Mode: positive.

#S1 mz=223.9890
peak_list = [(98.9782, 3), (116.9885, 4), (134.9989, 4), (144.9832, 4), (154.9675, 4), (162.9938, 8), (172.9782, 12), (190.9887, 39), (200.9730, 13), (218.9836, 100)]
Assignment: Reads as metal adduct ion. (p = 0.58). Observed at 31 s.

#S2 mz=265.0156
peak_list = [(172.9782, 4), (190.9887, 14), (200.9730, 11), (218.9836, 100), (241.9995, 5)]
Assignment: Reads as metal adduct ion. (p = 0.66). Observed at 32 s.

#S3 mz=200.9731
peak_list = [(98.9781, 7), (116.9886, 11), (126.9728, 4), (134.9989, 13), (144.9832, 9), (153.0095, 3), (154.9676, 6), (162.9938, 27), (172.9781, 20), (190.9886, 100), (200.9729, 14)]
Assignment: Likely calcium adduct ion: CaC8H3NO3+. (p = 0.93). Observed at 32 s.

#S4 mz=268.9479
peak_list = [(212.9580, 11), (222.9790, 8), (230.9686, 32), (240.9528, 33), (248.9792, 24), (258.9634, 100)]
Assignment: Reads as inorganic or metal-containing ion. (p = 0.80). Observed at 32 s.

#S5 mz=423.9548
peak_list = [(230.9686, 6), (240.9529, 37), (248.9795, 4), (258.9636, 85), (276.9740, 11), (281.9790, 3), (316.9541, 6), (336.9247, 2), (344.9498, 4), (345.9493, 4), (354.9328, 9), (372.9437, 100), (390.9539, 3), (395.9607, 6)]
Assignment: Reads as inorganic or metal-containing ion. (p = 0.80). Observed at 32 s.

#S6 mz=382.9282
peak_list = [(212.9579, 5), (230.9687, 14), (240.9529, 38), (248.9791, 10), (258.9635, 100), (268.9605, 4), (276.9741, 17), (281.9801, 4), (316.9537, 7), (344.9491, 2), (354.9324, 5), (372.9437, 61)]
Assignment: Reads as inorganic or metal-containing ion. (p = 0.80). Observed at 33 s.

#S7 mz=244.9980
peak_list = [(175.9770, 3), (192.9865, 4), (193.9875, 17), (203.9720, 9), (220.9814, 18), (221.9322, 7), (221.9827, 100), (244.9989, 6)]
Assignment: Reads as inorganic or metal-containing ion. (p = 0.80). Observed at 33 s.

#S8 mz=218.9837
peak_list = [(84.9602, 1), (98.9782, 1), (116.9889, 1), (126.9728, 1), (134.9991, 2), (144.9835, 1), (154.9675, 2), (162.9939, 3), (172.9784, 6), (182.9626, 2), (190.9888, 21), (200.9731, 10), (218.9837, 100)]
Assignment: Tentative composition C7H4N2NaO3S+. The call may need more than this one scan. (p = 0.69). Observed at 33 s.

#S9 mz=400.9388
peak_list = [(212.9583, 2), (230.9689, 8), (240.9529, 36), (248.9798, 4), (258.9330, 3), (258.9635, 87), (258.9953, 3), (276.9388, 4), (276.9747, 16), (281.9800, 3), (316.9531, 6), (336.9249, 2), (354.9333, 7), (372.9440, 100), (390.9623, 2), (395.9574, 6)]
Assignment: Reads as inorganic or metal-containing ion. (p = 0.80). Observed at 33 s.

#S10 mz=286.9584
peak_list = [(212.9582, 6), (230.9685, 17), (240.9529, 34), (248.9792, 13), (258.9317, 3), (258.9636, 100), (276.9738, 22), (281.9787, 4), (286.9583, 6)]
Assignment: Reads as inorganic or metal-containing ion. (p = 0.80). Observed at 33 s.

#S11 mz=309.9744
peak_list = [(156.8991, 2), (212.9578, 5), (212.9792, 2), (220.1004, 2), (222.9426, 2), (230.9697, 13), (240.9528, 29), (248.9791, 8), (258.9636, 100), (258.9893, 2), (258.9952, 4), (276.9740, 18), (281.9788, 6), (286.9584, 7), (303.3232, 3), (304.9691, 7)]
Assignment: Reads as inorganic or metal-containing ion. (p = 0.80). Observed at 33 s.

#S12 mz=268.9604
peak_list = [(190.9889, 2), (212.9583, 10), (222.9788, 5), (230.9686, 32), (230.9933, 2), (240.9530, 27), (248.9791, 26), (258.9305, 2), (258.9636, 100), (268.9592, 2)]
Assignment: Reads as inorganic or metal-containing ion. (p = 0.80). Observed at 33 s.

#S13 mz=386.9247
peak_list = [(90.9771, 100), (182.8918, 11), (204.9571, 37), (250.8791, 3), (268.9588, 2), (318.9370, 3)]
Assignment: Reads as inorganic or metal-containing ion. (p = 0.80). Observed at 34 s.

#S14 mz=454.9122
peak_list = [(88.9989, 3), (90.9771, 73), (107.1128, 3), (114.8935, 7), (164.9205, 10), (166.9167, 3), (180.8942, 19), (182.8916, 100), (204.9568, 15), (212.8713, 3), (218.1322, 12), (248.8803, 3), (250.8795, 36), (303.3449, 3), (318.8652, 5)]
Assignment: Reads as inorganic or metal-containing ion. (p = 0.80). Observed at 35 s.

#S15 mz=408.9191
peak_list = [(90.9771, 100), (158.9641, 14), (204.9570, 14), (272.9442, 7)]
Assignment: Reads as inorganic or metal-containing ion. (p = 0.80). Observed at 35 s.

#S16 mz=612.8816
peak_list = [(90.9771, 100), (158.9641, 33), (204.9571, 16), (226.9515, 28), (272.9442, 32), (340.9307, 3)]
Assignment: Reads as inorganic or metal-containing ion. (p = 0.80). Observed at 35 s.

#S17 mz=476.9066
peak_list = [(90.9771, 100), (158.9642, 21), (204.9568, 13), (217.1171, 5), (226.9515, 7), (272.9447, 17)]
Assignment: Reads as inorganic or metal-containing ion. (p = 0.80). Observed at 35 s.

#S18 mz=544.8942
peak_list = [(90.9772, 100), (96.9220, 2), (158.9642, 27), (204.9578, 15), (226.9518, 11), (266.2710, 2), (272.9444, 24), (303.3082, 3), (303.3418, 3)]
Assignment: Reads as inorganic or metal-containing ion. (p = 0.80). Observed at 35 s.

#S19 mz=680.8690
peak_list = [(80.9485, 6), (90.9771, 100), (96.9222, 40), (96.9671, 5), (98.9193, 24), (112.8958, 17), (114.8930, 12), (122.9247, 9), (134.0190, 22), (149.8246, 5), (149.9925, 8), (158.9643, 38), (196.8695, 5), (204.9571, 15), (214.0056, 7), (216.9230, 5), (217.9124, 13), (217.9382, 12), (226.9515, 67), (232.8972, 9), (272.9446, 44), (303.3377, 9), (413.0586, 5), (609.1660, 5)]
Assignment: Reads as inorganic or metal-containing ion. (p = 0.65). Observed at 35 s.

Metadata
Sample origin: Alaria esculenta
Instrument: Q Exactive HF
Preparation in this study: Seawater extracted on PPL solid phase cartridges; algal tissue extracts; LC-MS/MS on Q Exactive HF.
Setting: kelp forest site 2
Material: algal tissue extract
Dataset: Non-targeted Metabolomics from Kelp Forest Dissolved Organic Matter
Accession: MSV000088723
